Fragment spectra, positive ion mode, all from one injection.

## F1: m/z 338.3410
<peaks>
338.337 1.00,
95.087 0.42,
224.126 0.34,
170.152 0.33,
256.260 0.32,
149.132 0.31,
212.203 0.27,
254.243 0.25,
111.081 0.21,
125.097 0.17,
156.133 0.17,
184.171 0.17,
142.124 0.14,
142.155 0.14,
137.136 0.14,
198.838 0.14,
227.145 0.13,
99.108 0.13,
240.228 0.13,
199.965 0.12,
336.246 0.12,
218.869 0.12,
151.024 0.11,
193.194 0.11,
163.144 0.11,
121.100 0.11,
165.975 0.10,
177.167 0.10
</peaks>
Fragments with one fitting formula: 125.097 C8H13O+, 111.081 C7H11O+. No formula scored well. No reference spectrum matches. Retention time: 8.1 min.

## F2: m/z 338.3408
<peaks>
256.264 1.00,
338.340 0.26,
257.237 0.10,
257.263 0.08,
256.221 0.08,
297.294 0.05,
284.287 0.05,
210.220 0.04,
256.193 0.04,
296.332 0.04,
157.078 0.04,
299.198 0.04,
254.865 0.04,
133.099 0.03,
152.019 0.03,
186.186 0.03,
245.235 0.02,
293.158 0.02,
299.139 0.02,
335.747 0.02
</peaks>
Likely formula C22H43NO ([M+H]+, ion C22H44NO+). A better scan would help confirm this. Confidence 0.75. Retention time: 9.0 min.

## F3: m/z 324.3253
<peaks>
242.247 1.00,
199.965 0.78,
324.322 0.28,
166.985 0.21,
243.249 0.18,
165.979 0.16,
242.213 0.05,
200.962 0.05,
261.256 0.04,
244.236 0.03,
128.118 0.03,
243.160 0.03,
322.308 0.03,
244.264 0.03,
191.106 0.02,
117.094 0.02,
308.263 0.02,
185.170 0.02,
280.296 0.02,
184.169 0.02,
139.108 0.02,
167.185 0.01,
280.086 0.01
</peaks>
Likely formula C21H41NO ([M+H]+, ion C21H42NO+). Much of the strong signal is not assigned to this ion. Retention time: 8.0 min.

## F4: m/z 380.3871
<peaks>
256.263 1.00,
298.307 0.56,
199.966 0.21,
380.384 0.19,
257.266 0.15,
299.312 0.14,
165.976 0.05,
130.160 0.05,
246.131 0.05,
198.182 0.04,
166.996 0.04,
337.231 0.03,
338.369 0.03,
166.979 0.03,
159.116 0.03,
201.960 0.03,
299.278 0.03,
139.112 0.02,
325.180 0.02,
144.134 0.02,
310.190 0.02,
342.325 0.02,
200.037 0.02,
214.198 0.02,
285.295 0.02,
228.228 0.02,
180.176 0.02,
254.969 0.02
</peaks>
Likely formula C25H49NO ([M+H]+, ion C25H50NO+). Confidence 0.76. Retention time: 9.1 min.
Structure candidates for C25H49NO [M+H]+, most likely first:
CCCCCCCCCCCCCCCC(=O)N(C(C)C)C1CCCCC1 (in silico), p=0.16
none of these, p=0.84

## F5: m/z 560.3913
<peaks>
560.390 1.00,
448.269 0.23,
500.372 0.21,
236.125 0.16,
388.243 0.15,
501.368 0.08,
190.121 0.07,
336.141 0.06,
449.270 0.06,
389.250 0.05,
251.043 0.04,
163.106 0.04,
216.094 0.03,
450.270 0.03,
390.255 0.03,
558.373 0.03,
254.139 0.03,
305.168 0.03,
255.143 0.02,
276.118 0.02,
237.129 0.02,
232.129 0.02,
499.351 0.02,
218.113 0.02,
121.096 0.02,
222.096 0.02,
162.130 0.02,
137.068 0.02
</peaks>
Mass differences fit C2H4O2 to 500.372. Peaks explained: 448.269 C23H39NNaO6+, 388.243 C21H35NNaO4+, 336.141 C15H23NNaO6+, 236.125 C11H19NNaO3+. Likely formula C31H55NO6 ([M+Na]+, ion C31H55NNaO6+). Confidence 0.80. Retention time: 8.4 min.

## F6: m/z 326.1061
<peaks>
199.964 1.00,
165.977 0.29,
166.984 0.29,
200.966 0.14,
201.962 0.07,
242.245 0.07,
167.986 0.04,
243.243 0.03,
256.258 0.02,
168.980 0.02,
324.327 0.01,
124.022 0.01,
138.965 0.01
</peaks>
Best ion formula, uncertain: C16H24NS3+. Confidence 0.53. Retention time: 8.1 min.

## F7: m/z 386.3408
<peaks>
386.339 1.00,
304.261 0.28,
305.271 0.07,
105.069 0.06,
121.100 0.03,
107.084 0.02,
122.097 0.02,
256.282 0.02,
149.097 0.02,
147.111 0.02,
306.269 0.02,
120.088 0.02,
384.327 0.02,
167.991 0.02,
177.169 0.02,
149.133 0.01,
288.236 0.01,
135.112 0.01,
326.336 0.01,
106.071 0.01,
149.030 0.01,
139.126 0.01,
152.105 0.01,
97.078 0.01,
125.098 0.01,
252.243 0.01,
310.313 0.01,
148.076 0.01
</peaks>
Best ion formula, uncertain: C26H44NO+. Confidence 0.69. Retention time: 8.2 min.

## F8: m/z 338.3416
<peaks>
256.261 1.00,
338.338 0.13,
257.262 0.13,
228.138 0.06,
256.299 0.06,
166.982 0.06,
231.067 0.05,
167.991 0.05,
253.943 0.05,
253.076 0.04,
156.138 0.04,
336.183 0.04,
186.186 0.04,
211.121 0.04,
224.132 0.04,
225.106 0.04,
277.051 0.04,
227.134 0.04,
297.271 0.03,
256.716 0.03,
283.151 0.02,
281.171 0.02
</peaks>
Peaks explained: 256.299 C17H38N+, 256.261 C16H34NO+. Likely formula C22H43NO ([M+H]+, ion C22H44NO+). Confidence 0.75. Retention time: 9.1 min.

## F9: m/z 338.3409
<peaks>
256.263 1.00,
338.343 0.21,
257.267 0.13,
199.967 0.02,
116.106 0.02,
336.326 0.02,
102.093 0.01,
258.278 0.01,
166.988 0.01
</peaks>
[M+H]+ of C22H43NO; a weak lead is N-cyclohexylhexadecanamide, CCCCCCCCCCCCCCCC(=O)NC1CCCCC1 or something close to it. Class: Fatty Acyls. Confidence 0.52. Retention time: 8.3 min.
Structure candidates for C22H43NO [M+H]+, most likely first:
N-cyclohexylhexadecanamide, CCCCCCCCCCCCCCCC(=O)NC1CCCCC1, p=0.43
none of these, p=0.57

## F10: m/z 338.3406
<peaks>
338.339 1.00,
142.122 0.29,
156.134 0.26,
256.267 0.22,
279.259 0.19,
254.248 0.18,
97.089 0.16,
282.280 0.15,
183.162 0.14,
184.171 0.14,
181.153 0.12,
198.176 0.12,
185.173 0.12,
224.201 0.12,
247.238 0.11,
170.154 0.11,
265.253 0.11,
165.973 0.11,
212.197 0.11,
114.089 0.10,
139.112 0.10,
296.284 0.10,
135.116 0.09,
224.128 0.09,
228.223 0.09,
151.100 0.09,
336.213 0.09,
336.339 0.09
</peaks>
Best ion formula, uncertain: C22H44NO+. Retention time: 8.1 min.

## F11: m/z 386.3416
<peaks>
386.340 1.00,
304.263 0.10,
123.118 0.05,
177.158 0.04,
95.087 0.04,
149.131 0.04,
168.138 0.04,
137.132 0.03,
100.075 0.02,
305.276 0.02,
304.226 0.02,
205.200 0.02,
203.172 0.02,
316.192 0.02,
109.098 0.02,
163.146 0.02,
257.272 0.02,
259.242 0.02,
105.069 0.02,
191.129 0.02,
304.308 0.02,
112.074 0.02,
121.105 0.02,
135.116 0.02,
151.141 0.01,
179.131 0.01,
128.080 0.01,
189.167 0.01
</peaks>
Fragments: 304.263 C20H34NO+, 95.087 C7H11+. Best ion formula, uncertain: C26H44NO+. Retention time: 8.3 min.

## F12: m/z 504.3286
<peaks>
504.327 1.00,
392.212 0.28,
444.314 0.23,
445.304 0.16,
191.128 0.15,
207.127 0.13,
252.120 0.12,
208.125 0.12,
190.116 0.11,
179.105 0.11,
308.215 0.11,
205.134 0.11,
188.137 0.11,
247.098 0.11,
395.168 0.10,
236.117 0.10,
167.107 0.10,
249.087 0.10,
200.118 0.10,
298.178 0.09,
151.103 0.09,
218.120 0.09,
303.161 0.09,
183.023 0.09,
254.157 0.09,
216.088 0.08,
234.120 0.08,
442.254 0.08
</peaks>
The ion is C27H47NNaO6+. A better scan would help confirm this. Retention time: 7.7 min.

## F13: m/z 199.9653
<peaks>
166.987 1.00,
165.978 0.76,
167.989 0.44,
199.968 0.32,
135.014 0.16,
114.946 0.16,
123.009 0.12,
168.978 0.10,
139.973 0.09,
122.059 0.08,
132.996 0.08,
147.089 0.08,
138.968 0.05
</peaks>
Mass differences fit H2S to 165.978. Best ion formula, uncertain: C7H6NS3+. The call may need more than this one scan. Confidence 0.62. Retention time: 8.1 min.
Structure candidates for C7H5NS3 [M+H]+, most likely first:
2-(disulfanyl)-1,3-benzothiazole, SSc1nc2ccccc2s1, p=0.21
none of these, p=0.79

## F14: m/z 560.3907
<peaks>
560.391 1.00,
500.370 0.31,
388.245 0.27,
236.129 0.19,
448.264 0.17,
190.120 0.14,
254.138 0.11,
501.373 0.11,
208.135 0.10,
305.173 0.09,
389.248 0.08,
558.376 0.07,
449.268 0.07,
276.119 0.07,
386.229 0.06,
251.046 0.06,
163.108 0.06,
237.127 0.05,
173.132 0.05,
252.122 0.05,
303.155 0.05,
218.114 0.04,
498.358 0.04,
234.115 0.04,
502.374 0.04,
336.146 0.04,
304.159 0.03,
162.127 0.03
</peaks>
Mass differences fit C2H4O2 to 500.370. Likely formula C31H55NO6 ([M+Na]+, ion C31H55NNaO6+). Confidence 0.82. Retention time: 8.4 min.

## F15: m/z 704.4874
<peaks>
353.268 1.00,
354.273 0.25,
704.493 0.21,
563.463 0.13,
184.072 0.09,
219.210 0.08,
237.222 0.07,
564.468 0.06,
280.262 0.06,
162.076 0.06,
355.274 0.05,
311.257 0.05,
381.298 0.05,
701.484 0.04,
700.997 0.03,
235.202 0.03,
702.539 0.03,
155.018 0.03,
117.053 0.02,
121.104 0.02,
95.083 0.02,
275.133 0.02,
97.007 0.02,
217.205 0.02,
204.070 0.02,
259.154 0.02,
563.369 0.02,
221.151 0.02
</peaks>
Best ion formula, uncertain: C37H71NO9P+. Class: Glycerophospholipids. Confidence 0.65. Retention time: 8.2 min.

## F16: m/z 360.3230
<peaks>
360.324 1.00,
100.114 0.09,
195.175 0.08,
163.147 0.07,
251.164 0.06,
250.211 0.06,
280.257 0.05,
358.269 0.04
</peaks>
The ion is C22H43NNaO+. Another ion of the same compound would help confirm this. Retention time: 8.3 min.

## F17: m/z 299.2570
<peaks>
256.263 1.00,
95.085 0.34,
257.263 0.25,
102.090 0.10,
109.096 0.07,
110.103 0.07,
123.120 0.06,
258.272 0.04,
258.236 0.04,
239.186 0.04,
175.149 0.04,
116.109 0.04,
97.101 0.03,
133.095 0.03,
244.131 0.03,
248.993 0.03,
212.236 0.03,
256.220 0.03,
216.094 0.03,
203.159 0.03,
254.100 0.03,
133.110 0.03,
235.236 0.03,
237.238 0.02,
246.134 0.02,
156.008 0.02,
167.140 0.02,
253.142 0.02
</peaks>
Best ion formula, uncertain: C18H35O3+. The call may need more than this one scan. Much of the strong signal is not assigned to this ion. Retention time: 7.2 min.

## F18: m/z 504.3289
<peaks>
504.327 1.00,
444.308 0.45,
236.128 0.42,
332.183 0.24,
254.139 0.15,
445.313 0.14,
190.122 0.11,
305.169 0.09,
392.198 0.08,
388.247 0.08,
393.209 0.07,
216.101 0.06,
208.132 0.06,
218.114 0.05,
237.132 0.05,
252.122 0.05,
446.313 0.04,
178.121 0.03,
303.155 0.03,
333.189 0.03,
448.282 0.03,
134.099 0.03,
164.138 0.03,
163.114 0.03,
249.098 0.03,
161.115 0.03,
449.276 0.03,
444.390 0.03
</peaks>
Mass differences fit C2H4O2 to 444.308. Assigned ions: 388.247 C21H35NNaO4+, 332.183 C17H27NNaO4+, 305.169 C16H26NaO4+, 254.139 C13H20NO4+, 236.128 C13H18NO3+, 190.122 C12H16NO+. Best ion formula, uncertain: C27H47NNaO6+. Confidence 0.61. Retention time: 7.7 min.

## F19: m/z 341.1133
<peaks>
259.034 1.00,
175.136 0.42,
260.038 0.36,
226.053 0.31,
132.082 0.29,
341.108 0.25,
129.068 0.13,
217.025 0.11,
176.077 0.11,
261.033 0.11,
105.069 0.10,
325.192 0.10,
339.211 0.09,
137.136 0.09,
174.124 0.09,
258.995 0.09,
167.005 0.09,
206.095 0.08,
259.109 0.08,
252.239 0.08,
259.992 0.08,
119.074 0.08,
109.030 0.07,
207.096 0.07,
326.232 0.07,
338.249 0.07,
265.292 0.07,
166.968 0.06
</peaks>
[M+H]+ of C19H20N2S2, probably N-(1,3-benzothiazol-2-ylsulfanyl)-N-cyclohexylaniline, c1ccc(N(Sc2nc3ccccc3s2)C2CCCCC2)cc1. Confidence 0.71. Retention time: 7.5 min.
Structure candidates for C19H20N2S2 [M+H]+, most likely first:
N-(1,3-benzothiazol-2-ylsulfanyl)-N-cyclohexylaniline, c1ccc(N(Sc2nc3ccccc3s2)C2CCCCC2)cc1, p=0.71
none of these, p=0.29

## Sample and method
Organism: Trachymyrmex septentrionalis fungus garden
MS platform: maXis
Preparation in this study: Fungus garden extracted with DCM:MeOH 2:1; UPLC on Kinetex 1.7 um C18 column (50x2.1 mm) with maXis Q-TOF (Bruker) ESI MS/MS.
Study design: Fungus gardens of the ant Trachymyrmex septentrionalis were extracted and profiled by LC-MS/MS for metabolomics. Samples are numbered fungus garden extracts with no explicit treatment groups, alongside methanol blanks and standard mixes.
Run details: method: C18 UHPLC, maXis Q-TOF ESI; extract: DCM:MeOH 2:1; material: fungus garden
Title: 20180213 NSF FGA metadata MassIVE
Keywords: Fungus-growing Ants, Trachymyrmex septentrionalis
